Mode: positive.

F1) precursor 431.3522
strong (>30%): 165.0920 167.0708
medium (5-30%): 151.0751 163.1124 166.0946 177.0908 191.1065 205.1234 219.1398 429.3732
Formula candidates: C28H47O3+ 0.77. Under C28H47O3+: fragment formulas: 219.1398 C14H19O2+, 205.1234 C13H17O2+, 191.1065 C12H15O2+, 177.0908 C11H13O2+, 167.0708 C9H11O3+, 165.0920 C10H13O2+, 163.1124 C11H15O+, 151.0751 C9H11O2+. RT = 14.4 min

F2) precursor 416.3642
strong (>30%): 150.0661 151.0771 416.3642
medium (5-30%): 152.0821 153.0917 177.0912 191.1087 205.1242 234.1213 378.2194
Not annotated. RT = 14.6 min

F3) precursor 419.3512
strong (>30%): 153.0553 [C8H9O3+]
medium (5-30%): 113.1393 141.0539 [C7H9O3+] 147.0446 [C9H7O2+] 152.8250 154.0583 321.1501 355.1626 365.2467 419.3524 [precursor]
C27H47O3+; most likely C27H46O3 as [M+H]+. No structure assigned. RT = 14.3 min

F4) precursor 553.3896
strong (>30%): 313.1806 [C15H30NaO3S+] 314.1804 553.3909 [precursor]
medium (5-30%): 123.0499 177.1085 263.2014 [C17H27O2+] 313.2235 315.1793 427.9612 551.4091
Best ion formula, uncertain: C30H58NaO5S+. A better scan would help confirm this. RT = 14.4 min.
Chance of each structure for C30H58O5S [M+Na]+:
- Didodecyl 3,3'-sulphinylbispropionate, CCCCCCCCCCCCOC(=O)CC[S+]([O-])CCC(=O)OCCCCCCCCCCCC (0.24)
- not listed (0.76)

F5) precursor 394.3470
strong (>30%): 394.3466 [precursor]
medium (5-30%): 134.0969 [C9H12N+] 322.2518 [C23H32N+ loss of C5H12] 323.2579
weak (<5%): 135.0995 174.9899 251.1678 324.2620
Likely DODPA, CC(C)(C)CC(C)(C)c1ccc(Nc2ccc(C(C)(C)CC(C)(C)C)cc2)cc1 (C28H43N, [M+H]+). Likely class: Benzene and substituted derivatives. RT = 14.1 min.
Chance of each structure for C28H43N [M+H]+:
- DODPA, CC(C)(C)CC(C)(C)c1ccc(Nc2ccc(C(C)(C)CC(C)(C)C)cc2)cc1 (0.71)
- CCCCCC(C)(C)c1ccc(Nc2ccc(C(C)(C)CCCCC)cc2)cc1 (0.12)
- CCC(C)(C)C(C)(C)c1ccc(Nc2ccc(C(C)(C)C(C)(C)CC)cc2)cc1 (0.04)
- not listed (0.13)

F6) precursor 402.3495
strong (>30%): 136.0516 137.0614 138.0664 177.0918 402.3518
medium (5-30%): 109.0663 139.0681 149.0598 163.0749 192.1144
Unassigned. RT = 14.4 min

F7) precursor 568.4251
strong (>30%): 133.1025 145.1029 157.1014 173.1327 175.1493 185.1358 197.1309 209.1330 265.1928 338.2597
Low-mass fragments fit 173.1327 C13H17+, 157.1014 C12H13+. RT = 13.4 min

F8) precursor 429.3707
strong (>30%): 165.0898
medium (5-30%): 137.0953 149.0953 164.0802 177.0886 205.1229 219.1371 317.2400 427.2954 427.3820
Best ion formula, uncertain: C29H49O2+. RT = 14.8 min

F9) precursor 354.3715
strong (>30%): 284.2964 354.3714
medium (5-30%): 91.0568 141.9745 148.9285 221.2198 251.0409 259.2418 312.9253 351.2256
Best ion formula, uncertain: C23H48NO+. A better scan would help confirm this. RT = 13.9 min

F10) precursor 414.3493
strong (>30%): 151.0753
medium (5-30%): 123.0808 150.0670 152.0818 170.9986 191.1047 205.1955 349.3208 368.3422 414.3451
Formula candidates: C26H44N3O+ 0.23; C24H49NO2P+ 0.15. RT = 14.2 min

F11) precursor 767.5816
strong (>30%): 357.2791 [C24H37O2+] 358.2827
medium (5-30%): 175.1496 203.1788 [C15H23+] 221.1530 [C14H21O2+] 275.2031 321.2587 [C24H33+] 339.2684 [C24H35O+] 359.2801 [C20H39O5+] 713.5446
Tentatively CC(CCC(=O)OC1CCC2(C)C(CCC3C2CC(O)C2(C)C(C(C)CCC(=O)O)CCC32)C1)C1CCC2C3CCC4CC(O)CCC4(C)C3CC(O)C12C or a related isomer (C48H78O7, [M+H]+). Likely class: Steroids and steroid derivatives. RT = 13.3 min.
Chance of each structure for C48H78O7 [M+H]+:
- CC(CCC(=O)OC1CCC2(C)C(C1)CC(O)C1C2CCC2(C)C(C(C)CCC(=O)O)CCC12)C1CCC2C3C(O)CC4CC(O)CCC4(C)C3CCC12C (0.12)
- CC(CCC(=O)OC1CCC2(C)C(CCC3C2CC(O)C2(C)C(C(C)CCC(=O)O)CCC32)C1)C1CCC2C3CCC4CC(O)CCC4(C)C3CC(O)C12C (0.08)
- CC(CCC(=O)O)C1CCC2C3C(O)CC4CC(OC(=O)CCC(C)C5CCC6C7CCC8CC(O)CCC8(C)C7CC(O)C56C)CCC4(C)C3CCC12C (0.03)
- CC(CCC(=O)OC1CCC2(C)C(C1)CC(O)C1C2CCC2(C)C(C(C)CCC(=O)O)CCC12)C1CCC2C3CC(O)C4CC(O)CCC4(C)C3CCC12C (0.03)
- CC(CCC(=O)OC1CC2CC(O)CCC2(C)C2CCC3(C)C(C(C)CCC(=O)O)CCC3C12)C1CCC2C3C(O)CC4CC(O)CCC4(C)C3CCC12C (0.03)
- not listed (0.71)

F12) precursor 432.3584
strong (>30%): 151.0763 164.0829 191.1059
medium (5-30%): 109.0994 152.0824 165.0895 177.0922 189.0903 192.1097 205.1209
Formula candidates: C26H46N3O2+ 0.28. RT = 13.6 min

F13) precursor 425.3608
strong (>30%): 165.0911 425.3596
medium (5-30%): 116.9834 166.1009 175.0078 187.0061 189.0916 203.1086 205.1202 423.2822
Unknown. RT = 13.8 min

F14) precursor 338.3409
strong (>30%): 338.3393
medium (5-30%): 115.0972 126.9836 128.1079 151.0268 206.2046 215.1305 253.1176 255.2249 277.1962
Low-mass fragments fit 128.1079 C7H14NO+, 115.0972 C4H11N4+. RT = 14.0 min

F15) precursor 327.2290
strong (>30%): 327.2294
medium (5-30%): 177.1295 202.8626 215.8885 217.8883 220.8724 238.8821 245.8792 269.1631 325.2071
Best ion formula, uncertain: C20H32NaO2+. RT = 13.7 min

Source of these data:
Species: Homo sapiens
MS platform: maXis
Study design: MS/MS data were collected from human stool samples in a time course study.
This injection: material: stool; method: maXis instrument, MS/MS
Project: Human Stool Study from Human Stool
Repository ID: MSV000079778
